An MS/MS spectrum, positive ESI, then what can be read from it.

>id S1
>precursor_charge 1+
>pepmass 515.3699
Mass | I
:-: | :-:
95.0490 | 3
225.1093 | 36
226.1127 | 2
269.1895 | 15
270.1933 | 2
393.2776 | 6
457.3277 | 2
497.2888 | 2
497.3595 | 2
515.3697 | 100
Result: C30H52NaO5+; most likely C30H52O5 as [M+Na]+. No structure assigned. (p = 0.80). tR 6.7 min.
Peak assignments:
- 95.0490 C6H7O+
- 225.1093 C10H18NaO4+
- 269.1895 C19H25O+
- 457.3277 C27H46NaO4+ (loss of C3H6O)
- 497.3595 C30H50NaO4+ (loss of H2O)
- 515.3697 C30H52NaO5+ (precursor)

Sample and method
Species: Alternaria
Instrument: Q Exactive
This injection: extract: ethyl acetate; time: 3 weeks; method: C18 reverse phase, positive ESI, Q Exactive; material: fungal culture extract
Study: Chemical and Genetic Fungal Diversity
